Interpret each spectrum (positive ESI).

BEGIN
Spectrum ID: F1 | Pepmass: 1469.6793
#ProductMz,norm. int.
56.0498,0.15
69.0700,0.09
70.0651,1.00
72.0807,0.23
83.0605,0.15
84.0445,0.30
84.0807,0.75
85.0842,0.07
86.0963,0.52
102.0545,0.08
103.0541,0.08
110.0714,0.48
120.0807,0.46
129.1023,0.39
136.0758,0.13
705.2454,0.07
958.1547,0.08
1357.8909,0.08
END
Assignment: Fragments with one fitting formula: 136.0758 C8H10NO+, 129.1023 C6H13N2O+, 120.0807 C8H10N+, 110.0714 C5H8N3+, 103.0541 C8H7+, 102.0545 C4H8NO2+, 86.0963 C5H12N+, 84.0807 C5H10N+, 84.0445 C4H6NO+, 83.0605 C4H7N2+, 72.0807 C4H10N+, 70.0651 C4H8N+, 69.0700 C5H9+, 56.0498 C3H6N+. Possible markers: 120.0807 (phenylalanine immonium), 110.0714 (histidine immonium), 86.0963 (leucine or isoleucine immonium). Formula: undetermined. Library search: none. Elutes at 5.2 min.

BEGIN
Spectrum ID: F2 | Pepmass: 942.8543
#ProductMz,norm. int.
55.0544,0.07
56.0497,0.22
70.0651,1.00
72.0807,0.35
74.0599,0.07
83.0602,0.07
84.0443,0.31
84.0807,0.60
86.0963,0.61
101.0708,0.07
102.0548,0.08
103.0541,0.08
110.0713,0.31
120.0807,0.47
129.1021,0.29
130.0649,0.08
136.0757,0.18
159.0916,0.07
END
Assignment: Fragments with one fitting formula: 159.0916 C10H11N2+, 136.0757 C8H10NO+, 130.0649 C9H8N+, 129.1021 C6H13N2O+, 120.0807 C8H10N+, 110.0713 C5H8N3+, 103.0541 C8H7+, 102.0548 C4H8NO2+, 101.0708 C4H9N2O+, 86.0963 C5H12N+, 84.0807 C5H10N+, 84.0443 C4H6NO+, 83.0602 C4H7N2+, 74.0599 C3H8NO+, 72.0807 C4H10N+, 70.0651 C4H8N+, 56.0497 C3H6N+, 55.0544 C4H7+. Possible markers: 136.0757 (tyrosine immonium), 120.0807 (phenylalanine immonium), 110.0713 (histidine immonium). Formula: undetermined. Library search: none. Elutes at 5.2 min.

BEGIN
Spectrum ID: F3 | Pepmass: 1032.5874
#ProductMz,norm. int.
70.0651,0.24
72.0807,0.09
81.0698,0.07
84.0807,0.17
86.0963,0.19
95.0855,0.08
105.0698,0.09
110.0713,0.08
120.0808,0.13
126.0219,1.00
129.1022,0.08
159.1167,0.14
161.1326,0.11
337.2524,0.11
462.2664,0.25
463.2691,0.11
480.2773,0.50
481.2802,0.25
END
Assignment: Fragments with one fitting formula: 161.1326 C12H17+, 159.1167 C12H15+, 129.1022 C6H13N2O+, 120.0808 C8H10N+, 110.0713 C5H8N3+, 105.0698 C8H9+, 95.0855 C7H11+, 86.0963 C5H12N+, 84.0807 C5H10N+, 81.0698 C6H9+, 72.0807 C4H10N+, 70.0651 C4H8N+. Possible markers: 86.0963 (leucine or isoleucine immonium), 84.0807 (lysine or pipecolate immonium), 70.0651 (proline immonium). Formula: undetermined. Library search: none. Elutes at 5.3 min.

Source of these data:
Sample origin: Mus musculus
Acquired on: Q Exactive
Extract: 70% methanol
Material: ileum
Data set: BAAT knockout mouse metabolome
